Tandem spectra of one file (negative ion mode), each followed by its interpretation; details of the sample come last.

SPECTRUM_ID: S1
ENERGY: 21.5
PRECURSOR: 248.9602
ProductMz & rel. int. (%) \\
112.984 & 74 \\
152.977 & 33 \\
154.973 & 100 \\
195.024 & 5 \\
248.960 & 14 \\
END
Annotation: Reads as inorganic or metal-containing ion. Estimated probability 0.80. It comes off at 38.3 min.

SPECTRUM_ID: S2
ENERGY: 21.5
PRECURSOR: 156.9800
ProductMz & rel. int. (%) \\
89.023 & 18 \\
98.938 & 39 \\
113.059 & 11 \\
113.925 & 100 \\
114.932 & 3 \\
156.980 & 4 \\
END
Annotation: Reads as inorganic or metal-containing ion. Estimated probability 0.80. It comes off at 38.3 min.

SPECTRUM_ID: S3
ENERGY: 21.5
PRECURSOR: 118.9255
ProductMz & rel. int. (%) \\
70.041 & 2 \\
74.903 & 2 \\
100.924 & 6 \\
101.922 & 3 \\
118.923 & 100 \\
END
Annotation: Reads as inorganic or metal-containing ion. Estimated probability 0.65. The spectrum may be mixed. It comes off at 38.3 min.

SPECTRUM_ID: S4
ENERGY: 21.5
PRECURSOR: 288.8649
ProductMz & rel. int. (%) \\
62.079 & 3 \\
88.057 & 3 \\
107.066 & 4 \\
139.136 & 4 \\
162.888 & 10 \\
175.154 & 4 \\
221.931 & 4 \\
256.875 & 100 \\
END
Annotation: Reads as inorganic or metal-containing ion. Estimated probability 0.65. It comes off at 38.4 min.

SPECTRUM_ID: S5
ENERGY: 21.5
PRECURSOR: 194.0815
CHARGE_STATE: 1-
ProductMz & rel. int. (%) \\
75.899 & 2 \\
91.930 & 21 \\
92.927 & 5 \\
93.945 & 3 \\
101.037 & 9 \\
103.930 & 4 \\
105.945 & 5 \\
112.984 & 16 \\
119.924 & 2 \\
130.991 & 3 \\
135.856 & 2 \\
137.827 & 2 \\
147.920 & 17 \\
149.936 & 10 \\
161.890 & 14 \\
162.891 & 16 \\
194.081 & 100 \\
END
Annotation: Reads as inorganic or metal-containing ion. Estimated probability 0.80. It comes off at 38.4 min.

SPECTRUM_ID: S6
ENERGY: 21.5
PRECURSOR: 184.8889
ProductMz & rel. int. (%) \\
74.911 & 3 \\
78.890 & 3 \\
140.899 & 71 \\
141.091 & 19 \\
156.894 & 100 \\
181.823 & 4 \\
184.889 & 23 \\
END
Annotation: Neutral losses: CO to 156.894, CO2 to 140.899. No formula scored well. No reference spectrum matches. It comes off at 38.4 min.

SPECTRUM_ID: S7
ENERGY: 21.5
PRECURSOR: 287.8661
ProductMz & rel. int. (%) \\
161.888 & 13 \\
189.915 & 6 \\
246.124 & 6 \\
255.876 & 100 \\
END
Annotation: Reads as inorganic or metal-containing ion. Estimated probability 0.65. It comes off at 38.4 min.

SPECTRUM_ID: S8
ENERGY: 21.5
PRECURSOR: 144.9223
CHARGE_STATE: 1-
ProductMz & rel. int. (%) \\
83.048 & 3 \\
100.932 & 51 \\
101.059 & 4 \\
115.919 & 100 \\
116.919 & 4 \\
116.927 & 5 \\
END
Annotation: Reads as inorganic or metal-containing ion. Estimated probability 0.80. It comes off at 38.4 min.

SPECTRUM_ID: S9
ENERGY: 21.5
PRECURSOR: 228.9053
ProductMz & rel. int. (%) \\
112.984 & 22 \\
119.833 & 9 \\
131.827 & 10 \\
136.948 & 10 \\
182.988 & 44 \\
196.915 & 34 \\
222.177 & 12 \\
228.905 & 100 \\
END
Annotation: Reads as inorganic or metal-containing ion. Estimated probability 0.80. It comes off at 38.4 min.

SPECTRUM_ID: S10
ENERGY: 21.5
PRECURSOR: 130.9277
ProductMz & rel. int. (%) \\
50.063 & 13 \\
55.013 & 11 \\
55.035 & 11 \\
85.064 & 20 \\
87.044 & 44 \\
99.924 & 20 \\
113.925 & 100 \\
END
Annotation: Reads as inorganic or metal-containing ion. Estimated probability 0.80. The spectrum may be mixed. It comes off at 38.4 min.

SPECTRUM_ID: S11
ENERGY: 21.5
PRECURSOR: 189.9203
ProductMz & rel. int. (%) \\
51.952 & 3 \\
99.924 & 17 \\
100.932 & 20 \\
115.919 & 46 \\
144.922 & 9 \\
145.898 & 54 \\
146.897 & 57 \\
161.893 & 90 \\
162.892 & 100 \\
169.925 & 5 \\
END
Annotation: Reads as inorganic or metal-containing ion. Estimated probability 0.80. The spectrum may be mixed. It comes off at 38.4 min.

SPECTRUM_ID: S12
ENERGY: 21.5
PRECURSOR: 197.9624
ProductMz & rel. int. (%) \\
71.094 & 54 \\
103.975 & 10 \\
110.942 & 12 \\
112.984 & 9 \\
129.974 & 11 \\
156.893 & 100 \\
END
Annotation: Reads as inorganic or metal-containing ion. Estimated probability 0.80. It comes off at 38.4 min.

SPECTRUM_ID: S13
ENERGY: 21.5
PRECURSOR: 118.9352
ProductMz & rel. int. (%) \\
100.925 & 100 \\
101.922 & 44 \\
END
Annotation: Reads as inorganic or metal-containing ion. A better scan would help confirm this. Estimated probability 0.78. The spectrum may be mixed. It comes off at 38.4 min.

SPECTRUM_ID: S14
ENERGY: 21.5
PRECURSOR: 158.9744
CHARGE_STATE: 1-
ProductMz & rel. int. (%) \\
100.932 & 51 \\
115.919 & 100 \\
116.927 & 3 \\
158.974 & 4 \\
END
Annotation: Reads as inorganic or metal-containing ion. Estimated probability 0.80. It comes off at 38.4 min.

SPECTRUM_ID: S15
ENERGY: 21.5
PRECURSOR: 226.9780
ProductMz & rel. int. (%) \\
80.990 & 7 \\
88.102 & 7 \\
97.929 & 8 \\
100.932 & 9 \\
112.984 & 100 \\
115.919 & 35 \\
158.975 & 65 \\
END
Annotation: Reads as inorganic or metal-containing ion. Estimated probability 0.80. It comes off at 38.4 min.

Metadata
Species: Solanum lycopersicum
Mass spectrometer: Thermo Q Exactive Plus Orbitrap
Preparation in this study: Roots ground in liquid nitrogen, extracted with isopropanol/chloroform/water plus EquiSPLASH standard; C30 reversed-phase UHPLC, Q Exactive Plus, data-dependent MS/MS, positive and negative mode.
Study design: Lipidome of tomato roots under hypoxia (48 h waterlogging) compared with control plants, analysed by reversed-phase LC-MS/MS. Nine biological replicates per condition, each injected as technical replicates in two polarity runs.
Sample metadata: extract: isopropanol/chloroform/methanol lipid extraction; method: C30 reversed phase, negative mode; treatment: control (no waterlogging); material: roots; strain: Moneymaker
Dataset: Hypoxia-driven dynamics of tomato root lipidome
